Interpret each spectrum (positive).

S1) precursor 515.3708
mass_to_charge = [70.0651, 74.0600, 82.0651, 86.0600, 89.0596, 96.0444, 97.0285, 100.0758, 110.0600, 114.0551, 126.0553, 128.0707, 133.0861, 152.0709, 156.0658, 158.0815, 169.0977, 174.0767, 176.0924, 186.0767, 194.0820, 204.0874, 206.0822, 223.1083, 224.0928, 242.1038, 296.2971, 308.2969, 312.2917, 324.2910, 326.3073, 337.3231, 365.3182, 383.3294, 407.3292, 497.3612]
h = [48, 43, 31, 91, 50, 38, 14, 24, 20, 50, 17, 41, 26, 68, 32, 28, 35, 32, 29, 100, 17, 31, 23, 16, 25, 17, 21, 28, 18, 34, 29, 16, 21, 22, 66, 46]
assignment = ["C4H8N+", "C3H8NO+", "C5H8N+", "C4H8NO+", "", "C5H6NO+", "C5H5O2+", "C5H10NO+", "C6H8NO+", "C5H8NO2+", "C6H8NO2+", "C6H10NO2+", "", "C8H10NO2+", "C7H10NO3+", "C7H12NO3+", "C8H13N2O2+", "C7H12NO4+", "C7H14NO4+", "C8H12NO4+", "C10H12NO3+", "C8H14NO5+", "C11H12NO3+", "C11H15N2O3+", "C11H14NO4+", "", "", "", "", "C20H38NO2+", "", "C21H41N2O+", "", "", "", ""]
Which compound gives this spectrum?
Best ion formula, uncertain: C27H51N2O7+. Retention time: 10.6 min.

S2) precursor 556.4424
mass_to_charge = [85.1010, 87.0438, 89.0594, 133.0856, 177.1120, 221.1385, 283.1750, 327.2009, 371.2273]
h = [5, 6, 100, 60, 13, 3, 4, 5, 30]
assignment = ["C6H13+", "C4H7O2+", "C4H9O2+", "C6H13O3+", "C8H17O4+", "", "C12H27O7+", "C14H31O8+", "C16H35O9+"]
Annotation?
[M+NH4]+ of C28H58O9; probably Octaethylene glycol monododecyl ether, CCCCCCCCCCCCOCCOCCOCCOCCOCCOCCOCCOCCO or a near isomer. Likely class: Organooxygen compounds. Retention time: 10.6 min.
Structure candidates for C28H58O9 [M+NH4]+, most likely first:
- Octaethylene glycol monododecyl ether, CCCCCCCCCCCCOCCOCCOCCOCCOCCOCCOCCOCCO, p=0.71
- something else, p=0.29

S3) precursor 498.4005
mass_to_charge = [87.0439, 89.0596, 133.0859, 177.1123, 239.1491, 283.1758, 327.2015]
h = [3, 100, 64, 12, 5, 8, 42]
assignment = ["", "C4H9O2+", "C6H13O3+", "C8H17O4+", "C10H23O6+", "C12H27O7+", "C14H31O8+"]
Which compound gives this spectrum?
Tentatively CCCCCCCCCCCOCCOCCOCCOCCOCCOCCOCCO or a related isomer (C25H52O8, [M+NH4]+). Likely class: Organooxygen compounds. Retention time: 10.5 min.
Structure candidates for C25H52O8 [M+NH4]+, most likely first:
- CCCCCCCCCCCOCCOCCOCCOCCOCCOCCOCCO, p=0.67
- something else, p=0.33

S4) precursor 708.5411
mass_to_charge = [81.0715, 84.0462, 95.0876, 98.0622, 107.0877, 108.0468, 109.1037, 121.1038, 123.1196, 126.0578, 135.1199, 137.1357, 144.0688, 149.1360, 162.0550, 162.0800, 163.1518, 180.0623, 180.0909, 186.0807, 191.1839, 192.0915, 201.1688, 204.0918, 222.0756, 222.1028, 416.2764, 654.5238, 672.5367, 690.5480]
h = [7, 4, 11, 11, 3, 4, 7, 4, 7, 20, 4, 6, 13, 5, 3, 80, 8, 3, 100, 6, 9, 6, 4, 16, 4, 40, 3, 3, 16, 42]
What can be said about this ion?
Ion formula C41H74NO8+; adduct and structure open. Some main peaks are unassigned, so the spectrum may be mixed. Retention time: 10.5 min.

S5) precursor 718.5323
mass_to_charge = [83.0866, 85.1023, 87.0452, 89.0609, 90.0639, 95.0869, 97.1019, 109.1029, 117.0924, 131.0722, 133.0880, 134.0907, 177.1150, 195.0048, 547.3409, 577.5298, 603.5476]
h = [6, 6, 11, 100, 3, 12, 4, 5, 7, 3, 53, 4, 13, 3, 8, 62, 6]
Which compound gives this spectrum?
Best ion formula, uncertain: C35H76NO13+. Retention time: 10.5 min.

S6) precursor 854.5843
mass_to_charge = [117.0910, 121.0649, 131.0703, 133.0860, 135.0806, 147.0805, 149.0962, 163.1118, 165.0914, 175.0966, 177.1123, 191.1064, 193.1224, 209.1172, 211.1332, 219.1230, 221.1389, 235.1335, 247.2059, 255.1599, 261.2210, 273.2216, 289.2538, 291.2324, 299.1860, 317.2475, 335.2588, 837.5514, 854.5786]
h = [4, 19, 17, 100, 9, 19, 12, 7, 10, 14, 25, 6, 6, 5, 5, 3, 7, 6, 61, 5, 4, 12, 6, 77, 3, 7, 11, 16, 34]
assignment = ["", "C8H9O+", "C6H11O3+", "C6H13O3+", "C9H11O+", "C10H11O+", "C10H13O+", "C11H15O+", "C10H13O2+", "C8H15O4+", "C8H17O4+", "C12H15O2+", "C12H17O2+", "C12H17O3+", "C12H19O3+", "", "C10H21O5+", "C14H19O3+", "C17H27O+", "C14H23O4+", "", "C19H29O+", "C20H33O+", "C19H31O2+", "", "C21H33O2+", "C21H35O3+", "", "precursor"]
Which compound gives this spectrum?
Tentatively CCCCCCCCCc1ccc(OCCOCCOCCOCCOCCOCCOCCOCCOCCOCCOCCOCCOCCOCCO)cc1 or a related isomer (C43H80O15, [M+NH4]+). Likely class: Phenol ethers. Retention time: 10.5 min.
Structure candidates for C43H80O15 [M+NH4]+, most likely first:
- CCCCCCCCCc1ccc(OCCOCCOCCOCCOCCOCCOCCOCCOCCOCCOCCOCCOCCOCCO)cc1, p=0.23
- CCC(C)CCC(CC)c1ccc(OCCOCCOCCOCCOCCOCCOCCOCCOCCOCCOCCOCCOCCOCCO)cc1, p=0.04
- CCCCCCC(C)(C)c1ccc(OCCOCCOCCOCCOCCOCCOCCOCCOCCOCCOCCOCCOCCOCCO)cc1, p=0.03
- something else, p=0.70

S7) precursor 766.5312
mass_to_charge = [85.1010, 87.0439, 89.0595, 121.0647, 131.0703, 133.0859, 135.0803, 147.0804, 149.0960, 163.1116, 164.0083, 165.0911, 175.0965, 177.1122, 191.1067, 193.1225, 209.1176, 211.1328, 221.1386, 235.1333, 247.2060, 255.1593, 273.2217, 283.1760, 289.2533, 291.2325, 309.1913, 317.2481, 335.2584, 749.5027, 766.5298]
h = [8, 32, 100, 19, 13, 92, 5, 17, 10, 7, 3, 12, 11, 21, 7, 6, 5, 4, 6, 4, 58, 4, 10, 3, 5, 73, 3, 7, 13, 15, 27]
assignment = ["C6H13+", "C4H7O2+", "C4H9O2+", "C8H9O+", "C6H11O3+", "C6H13O3+", "C9H11O+", "C10H11O+", "C10H13O+", "C11H15O+", "", "C10H13O2+", "C8H15O4+", "C8H17O4+", "C12H15O2+", "C12H17O2+", "C12H17O3+", "C12H19O3+", "C10H21O5+", "C14H19O3+", "C17H27O+", "", "C19H29O+", "", "C20H33O+", "C19H31O2+", "", "C21H33O2+", "C21H35O3+", "C39H73O13+ (loss of NH3)", "precursor"]
What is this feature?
Tentatively CCCCCCCCCc1ccc(OCCOCCOCCOCCOCCOCCOCCOCCOCCOCCOCCOCCO)cc1 or a related isomer (C39H72O13, [M+NH4]+). Retention time: 10.6 min.
Structure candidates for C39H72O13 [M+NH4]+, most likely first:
- CCCCCCCCCc1ccc(OCCOCCOCCOCCOCCOCCOCCOCCOCCOCCOCCOCCO)cc1, p=0.33
- CCCCCCC(C)(C)c1ccc(OCCOCCOCCOCCOCCOCCOCCOCCOCCOCCOCCOCCO)cc1, p=0.04
- something else, p=0.63

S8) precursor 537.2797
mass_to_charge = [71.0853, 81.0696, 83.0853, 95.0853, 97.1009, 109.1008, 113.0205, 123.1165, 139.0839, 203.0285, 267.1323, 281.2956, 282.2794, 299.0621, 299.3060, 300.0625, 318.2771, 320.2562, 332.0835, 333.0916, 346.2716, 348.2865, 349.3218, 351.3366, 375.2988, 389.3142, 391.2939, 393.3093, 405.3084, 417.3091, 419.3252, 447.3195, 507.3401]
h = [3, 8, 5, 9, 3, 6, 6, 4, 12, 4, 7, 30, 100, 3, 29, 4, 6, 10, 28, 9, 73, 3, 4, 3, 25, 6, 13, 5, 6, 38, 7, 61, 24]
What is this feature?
Fragments with one fitting formula: 109.1008 C8H13+, 95.0853 C7H11+, 83.0853 C6H11+, 81.0696 C6H9+. No confident formula. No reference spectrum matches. Retention time: 10.5 min.

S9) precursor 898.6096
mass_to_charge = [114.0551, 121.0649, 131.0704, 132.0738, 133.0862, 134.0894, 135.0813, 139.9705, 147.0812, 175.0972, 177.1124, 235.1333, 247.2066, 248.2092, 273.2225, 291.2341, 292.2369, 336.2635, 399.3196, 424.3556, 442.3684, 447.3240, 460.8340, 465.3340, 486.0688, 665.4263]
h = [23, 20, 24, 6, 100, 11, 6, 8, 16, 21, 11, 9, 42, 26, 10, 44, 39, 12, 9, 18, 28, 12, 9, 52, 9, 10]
assignment = ["", "C8H9O+", "C6H11O3+", "", "C6H13O3+", "", "C9H11O+", "", "C10H11O+", "C8H15O4+", "C8H17O4+", "C14H19O3+", "C17H27O+", "", "C19H29O+", "", "", "", "", "", "C29H48NO2+", "C31H43O2+", "", "", "", ""]
Best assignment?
Best ion formula, uncertain: C45H88NO16+. A better scan would help confirm this. Retention time: 10.5 min.

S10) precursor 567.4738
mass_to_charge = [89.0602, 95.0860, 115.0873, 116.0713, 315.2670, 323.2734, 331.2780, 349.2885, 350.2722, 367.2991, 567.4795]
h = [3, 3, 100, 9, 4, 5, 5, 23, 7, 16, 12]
assignment = ["", "", "C5H11N2O+", "C5H10NO2+", "", "", "", "", "", "", "precursor"]
Best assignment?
Tentatively CCCCCCC=CC(CCCCCCC(=O)NC(CCCN)C(=O)O)OC(=O)CCCCCCCCCCC or a related isomer (C33H62N2O5, [M+H]+). Likely class: Carboxylic acids and derivatives. Retention time: 10.4 min.
Structure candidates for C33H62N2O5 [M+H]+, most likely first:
- CCCCCCC=CC(CCCCCCC(=O)NC(CCCN)C(=O)O)OC(=O)CCCCCCCCCCC, p=0.40
- CCCCCCCC=CC(CCCCCCC(=O)NC(CCCN)C(=O)O)OC(=O)CCCCCCCCCC, p=0.03
- something else, p=0.57

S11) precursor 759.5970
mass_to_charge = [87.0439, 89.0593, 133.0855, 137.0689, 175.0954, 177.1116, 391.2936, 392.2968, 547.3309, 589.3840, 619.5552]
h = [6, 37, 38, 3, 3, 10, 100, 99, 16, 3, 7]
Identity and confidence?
Fragments with one fitting formula: 89.0593 C4H9O2+, 87.0439 C4H7O2+. Possible markers: 89.0593 (polyethylene glycol unit). No confident formula. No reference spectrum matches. Retention time: 10.4 min.

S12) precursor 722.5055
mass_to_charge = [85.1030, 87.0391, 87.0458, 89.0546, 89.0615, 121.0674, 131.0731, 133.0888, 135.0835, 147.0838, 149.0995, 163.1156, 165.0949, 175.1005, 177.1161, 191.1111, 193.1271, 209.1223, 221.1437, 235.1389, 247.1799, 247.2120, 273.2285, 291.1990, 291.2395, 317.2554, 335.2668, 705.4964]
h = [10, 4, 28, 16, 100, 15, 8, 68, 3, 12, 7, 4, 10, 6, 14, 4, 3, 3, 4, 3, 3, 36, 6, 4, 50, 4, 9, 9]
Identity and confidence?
Ion formula C37H72NO12+; adduct and structure open. A better scan would help confirm this. Some main peaks are unassigned, so the spectrum may be mixed. Retention time: 10.5 min.

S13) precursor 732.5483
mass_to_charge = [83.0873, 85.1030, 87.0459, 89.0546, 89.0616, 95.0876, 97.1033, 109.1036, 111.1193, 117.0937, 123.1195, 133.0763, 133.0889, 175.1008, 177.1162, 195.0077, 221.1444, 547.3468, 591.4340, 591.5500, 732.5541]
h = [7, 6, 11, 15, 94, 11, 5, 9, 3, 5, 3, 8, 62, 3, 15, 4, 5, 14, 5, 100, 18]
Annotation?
Best ion formula, uncertain: C36H78NO13+. A better scan would help confirm this. Retention time: 10.5 min.

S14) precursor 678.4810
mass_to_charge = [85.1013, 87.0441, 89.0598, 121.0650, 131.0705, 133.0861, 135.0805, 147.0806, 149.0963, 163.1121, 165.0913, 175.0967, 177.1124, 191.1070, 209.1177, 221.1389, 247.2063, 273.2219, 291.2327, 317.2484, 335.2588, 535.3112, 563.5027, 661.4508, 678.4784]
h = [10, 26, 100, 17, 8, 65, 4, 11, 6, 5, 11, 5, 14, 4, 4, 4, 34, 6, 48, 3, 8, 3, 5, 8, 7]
assignment = ["C6H13+", "C4H7O2+", "C4H9O2+", "C8H9O+", "C6H11O3+", "C6H13O3+", "", "C10H11O+", "C10H13O+", "C11H15O+", "C10H13O2+", "C8H15O4+", "C8H17O4+", "", "", "C10H21O5+", "C17H27O+", "C19H29O+", "C19H31O2+", "", "C21H35O3+", "", "", "C35H65O11+ (loss of NH3)", "precursor"]
What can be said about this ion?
Tentatively CCCCCCCCCc1ccc(OCCOCCOCCOCCOCCOCCOCCOCCOCCOCCO)cc1 or a related isomer (C35H64O11, [M+NH4]+). Likely class: Phenol ethers. Retention time: 10.6 min.
Structure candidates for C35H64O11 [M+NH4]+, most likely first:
- CCCCCCCCCc1ccc(OCCOCCOCCOCCOCCOCCOCCOCCOCCOCCO)cc1, p=0.18
- CCCCCCC(C)(C)c1ccc(OCCOCCOCCOCCOCCOCCOCCOCCOCCOCCO)cc1, p=0.14
- CC(C)CC(C)CC(C)c1ccc(OCCOCCOCCOCCOCCOCCOCCOCCOCCOCCO)cc1, p=0.06
- something else, p=0.62

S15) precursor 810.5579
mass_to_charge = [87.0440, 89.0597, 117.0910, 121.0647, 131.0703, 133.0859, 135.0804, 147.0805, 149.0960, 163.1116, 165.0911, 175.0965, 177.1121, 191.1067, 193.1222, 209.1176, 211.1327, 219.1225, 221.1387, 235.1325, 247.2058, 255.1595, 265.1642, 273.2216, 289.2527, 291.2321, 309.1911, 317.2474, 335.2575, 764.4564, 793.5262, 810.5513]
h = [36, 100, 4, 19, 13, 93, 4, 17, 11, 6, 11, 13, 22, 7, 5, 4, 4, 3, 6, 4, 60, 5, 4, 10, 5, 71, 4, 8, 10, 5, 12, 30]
assignment = ["C4H7O2+", "C4H9O2+", "", "C8H9O+", "C6H11O3+", "C6H13O3+", "C9H11O+", "C10H11O+", "C10H13O+", "C11H15O+", "C10H13O2+", "C8H15O4+", "C8H17O4+", "C12H15O2+", "C12H17O2+", "", "", "", "C10H21O5+", "", "C17H27O+", "C14H23O4+", "C12H25O6+", "C19H29O+", "C20H33O+", "C19H31O2+", "C14H29O7+", "C21H33O2+", "C21H35O3+", "", "", "precursor"]
What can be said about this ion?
Tentatively CCCCCCCCCc1ccc(OCCOCCOCCOCCOCCOCCOCCOCCOCCOCCOCCOCCOCCO)cc1 or a related isomer (C41H76O14, [M+NH4]+). Likely class: Phenol ethers. Retention time: 10.5 min.
Structure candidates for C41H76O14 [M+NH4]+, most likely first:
- CCCCCCCCCc1ccc(OCCOCCOCCOCCOCCOCCOCCOCCOCCOCCOCCOCCOCCO)cc1, p=0.38
- CCC(C)CCC(CC)c1ccc(OCCOCCOCCOCCOCCOCCOCCOCCOCCOCCOCCOCCOCCO)cc1, p=0.06
- CCCCCCC(C)(C)c1ccc(OCCOCCOCCOCCOCCOCCOCCOCCOCCOCCOCCOCCOCCO)cc1, p=0.05
- CCCCCC(C)(CC)c1ccc(OCCOCCOCCOCCOCCOCCOCCOCCOCCOCCOCCOCCOCCO)cc1, p=0.04
- something else, p=0.47

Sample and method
Organism or sample type: Burkholderia
Acquired on: Orbitrap ID-X
Preparation in this study: Culture extracts made by butanol extraction, XAD resin adsorption or methanol pellet extraction; non-targeted LC-MS/MS on an Orbitrap ID-X.
Extract: butanol
Medium: M20
Method: Orbitrap ID-X LC-MS/MS
Data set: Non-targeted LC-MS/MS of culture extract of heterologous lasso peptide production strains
